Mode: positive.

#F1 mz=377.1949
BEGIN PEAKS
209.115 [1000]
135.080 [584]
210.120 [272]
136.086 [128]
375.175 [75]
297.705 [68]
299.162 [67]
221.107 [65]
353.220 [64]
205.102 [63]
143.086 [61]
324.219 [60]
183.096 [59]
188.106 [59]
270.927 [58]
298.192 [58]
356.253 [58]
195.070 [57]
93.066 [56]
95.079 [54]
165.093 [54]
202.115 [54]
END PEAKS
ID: [M+H]+ of C21H28O6, probably Bisphenol A bis(2,3-dihydroxypropyl) ether, CC(C)(c1ccc(OCC(O)CO)cc1)c1ccc(OCC(O)CO)cc1. Likely class: Benzene and substituted derivatives. Confidence 0.85. RT 3.9 min.
Annotated peaks: 299.162 C19H23O3+ (loss of C2H6O3); 209.115 C12H17O3+; 135.080 C9H11O+
Ranked candidates for C21H28O6 [M+H]+: Bisphenol A bis(2,3-dihydroxypropyl) ether, CC(C)(c1ccc(OCC(O)CO)cc1)c1ccc(OCC(O)CO)cc1 0.85; CC(C)(c1ccc(OCCOCO)cc1)c1ccc(OCCOCO)cc1 0.04; CC(O)C(O)Oc1ccc(C(C)(C)c2ccc(OC(O)C(C)O)cc2)cc1 0.03; not listed 0.08

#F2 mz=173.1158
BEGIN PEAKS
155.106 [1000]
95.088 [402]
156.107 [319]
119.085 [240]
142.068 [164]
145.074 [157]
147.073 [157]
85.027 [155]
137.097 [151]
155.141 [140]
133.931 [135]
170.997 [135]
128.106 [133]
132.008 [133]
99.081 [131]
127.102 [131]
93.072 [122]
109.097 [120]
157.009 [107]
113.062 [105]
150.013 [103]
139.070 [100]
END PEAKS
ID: Ion formula probably C9H17O3+. Much of the strong signal is not assigned to this ion. RT 3.9 min.

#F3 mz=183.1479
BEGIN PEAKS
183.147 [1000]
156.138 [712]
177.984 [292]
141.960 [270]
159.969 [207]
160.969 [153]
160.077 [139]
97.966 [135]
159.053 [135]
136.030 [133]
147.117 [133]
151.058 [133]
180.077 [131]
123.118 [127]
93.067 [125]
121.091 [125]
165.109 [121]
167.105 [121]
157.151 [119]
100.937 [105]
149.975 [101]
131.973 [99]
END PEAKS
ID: Ion formula probably C10H19N2O+. This scan alone may not settle the call. Much of the strong signal is not assigned to this ion. RT 4.0 min.

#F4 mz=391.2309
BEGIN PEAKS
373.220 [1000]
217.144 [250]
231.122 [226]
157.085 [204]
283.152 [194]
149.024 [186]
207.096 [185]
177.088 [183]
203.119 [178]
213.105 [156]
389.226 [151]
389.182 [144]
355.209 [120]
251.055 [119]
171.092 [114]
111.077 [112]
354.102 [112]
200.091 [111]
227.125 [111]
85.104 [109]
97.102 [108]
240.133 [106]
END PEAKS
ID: Ion formula probably C20H33F2O5+. This scan alone may not settle the call. RT 4.1 min.

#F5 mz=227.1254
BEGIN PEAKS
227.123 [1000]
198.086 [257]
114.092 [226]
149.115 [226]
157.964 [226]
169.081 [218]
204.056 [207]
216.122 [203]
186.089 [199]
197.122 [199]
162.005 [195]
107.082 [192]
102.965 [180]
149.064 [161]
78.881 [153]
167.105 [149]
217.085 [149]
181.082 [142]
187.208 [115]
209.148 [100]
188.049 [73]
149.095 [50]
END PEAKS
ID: Losses from the precursor: C2H4O2 to 167.105. RT 4.2 min.

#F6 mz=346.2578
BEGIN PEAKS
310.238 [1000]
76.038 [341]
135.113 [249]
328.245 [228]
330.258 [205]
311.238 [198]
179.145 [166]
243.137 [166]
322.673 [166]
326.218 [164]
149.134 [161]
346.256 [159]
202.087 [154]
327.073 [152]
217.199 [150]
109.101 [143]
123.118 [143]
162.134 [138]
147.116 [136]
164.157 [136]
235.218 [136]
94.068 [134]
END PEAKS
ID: Ion formula probably C18H36NO5+. Much of the strong signal is not assigned to this ion. RT 4.0 min.

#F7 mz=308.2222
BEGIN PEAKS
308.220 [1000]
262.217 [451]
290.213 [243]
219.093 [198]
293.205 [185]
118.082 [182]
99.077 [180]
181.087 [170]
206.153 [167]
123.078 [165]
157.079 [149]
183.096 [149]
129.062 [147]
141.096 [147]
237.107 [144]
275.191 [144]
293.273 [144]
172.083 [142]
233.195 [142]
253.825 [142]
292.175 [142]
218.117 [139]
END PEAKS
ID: Ion formula probably C18H30NO3+. Much of the strong signal is not assigned to this ion. RT 4.0 min.

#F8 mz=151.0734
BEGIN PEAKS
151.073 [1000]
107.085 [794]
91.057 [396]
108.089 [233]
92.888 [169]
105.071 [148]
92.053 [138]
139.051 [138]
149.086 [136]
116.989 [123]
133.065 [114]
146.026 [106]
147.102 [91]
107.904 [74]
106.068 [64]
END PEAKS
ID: Ion formula probably C7H12NaO2+. This scan alone may not settle the call. RT 4.1 min.

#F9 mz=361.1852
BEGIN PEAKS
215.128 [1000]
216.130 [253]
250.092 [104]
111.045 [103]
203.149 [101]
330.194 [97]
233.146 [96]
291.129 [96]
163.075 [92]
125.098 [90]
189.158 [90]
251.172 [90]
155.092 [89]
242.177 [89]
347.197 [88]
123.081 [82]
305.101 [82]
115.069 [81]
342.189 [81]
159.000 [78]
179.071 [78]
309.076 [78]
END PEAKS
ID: Losses from the precursor: C6H10O4 to 215.128. Small ions: 155.092 C6H11N4O+, 123.081 C8H11O+. RT 4.2 min.

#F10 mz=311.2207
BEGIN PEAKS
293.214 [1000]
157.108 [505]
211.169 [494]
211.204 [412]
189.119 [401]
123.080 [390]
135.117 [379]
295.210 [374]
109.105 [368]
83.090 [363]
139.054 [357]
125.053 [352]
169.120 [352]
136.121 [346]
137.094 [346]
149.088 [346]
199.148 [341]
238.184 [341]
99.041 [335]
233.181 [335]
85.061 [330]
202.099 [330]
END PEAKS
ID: Ion formula probably C18H31O4+. Much of the strong signal is not assigned to this ion. RT 4.0 min.

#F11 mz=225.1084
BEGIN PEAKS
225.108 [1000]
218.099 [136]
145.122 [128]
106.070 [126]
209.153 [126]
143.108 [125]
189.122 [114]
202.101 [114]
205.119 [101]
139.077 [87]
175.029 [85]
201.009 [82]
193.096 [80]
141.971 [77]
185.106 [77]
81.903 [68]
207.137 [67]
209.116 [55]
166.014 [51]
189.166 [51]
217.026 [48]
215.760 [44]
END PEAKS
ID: The ion is C10H18NaO4+. Another ion of the same compound would help confirm this. RT 4.0 min.

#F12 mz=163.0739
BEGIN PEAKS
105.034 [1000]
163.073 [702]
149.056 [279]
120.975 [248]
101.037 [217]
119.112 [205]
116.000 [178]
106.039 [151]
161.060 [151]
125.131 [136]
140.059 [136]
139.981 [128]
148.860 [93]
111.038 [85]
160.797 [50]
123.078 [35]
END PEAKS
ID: Tentative formulas, best first: C10H11O2+ (30% of fragment height). RT 4.2 min.

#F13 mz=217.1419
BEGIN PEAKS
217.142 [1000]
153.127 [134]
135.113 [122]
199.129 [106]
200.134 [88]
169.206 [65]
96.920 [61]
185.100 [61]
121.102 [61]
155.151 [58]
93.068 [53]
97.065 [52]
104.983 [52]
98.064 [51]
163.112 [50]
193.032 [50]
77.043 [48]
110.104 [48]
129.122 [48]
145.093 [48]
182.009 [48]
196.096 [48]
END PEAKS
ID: Ion formula probably C11H21O4+. RT 4.1 min.

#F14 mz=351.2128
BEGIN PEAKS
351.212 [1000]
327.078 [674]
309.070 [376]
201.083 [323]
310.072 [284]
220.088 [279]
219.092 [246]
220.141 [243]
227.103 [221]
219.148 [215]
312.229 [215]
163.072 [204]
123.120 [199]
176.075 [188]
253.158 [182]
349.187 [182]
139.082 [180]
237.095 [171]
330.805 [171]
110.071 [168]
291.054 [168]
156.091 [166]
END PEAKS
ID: Ion formula probably C18H32NaO5+. Another ion of the same compound would help confirm this. Much of the strong signal is not assigned to this ion. RT 4.0 min.

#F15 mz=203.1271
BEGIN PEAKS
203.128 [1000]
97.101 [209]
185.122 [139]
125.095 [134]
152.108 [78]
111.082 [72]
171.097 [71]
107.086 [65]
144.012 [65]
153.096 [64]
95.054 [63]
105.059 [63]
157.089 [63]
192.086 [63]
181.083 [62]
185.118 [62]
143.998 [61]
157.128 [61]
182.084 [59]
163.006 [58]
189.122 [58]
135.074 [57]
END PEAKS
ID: The ion is C10H19O4+. RT 4.1 min.

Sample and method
Sample origin: Homo sapiens
MS platform: maXis
Preparation in this study: Moist swabs (50% ethanol) extracted in ethanol-water 1:1; reverse phase C18 LC, positive electrospray on a maXis Impact HD QTOF; amitriptyline as internal standard.
Material: skin swab, palm
Extract: ethanol-water (1:1)
Method: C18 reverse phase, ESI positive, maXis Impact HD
Clinical group: healthy
Dataset: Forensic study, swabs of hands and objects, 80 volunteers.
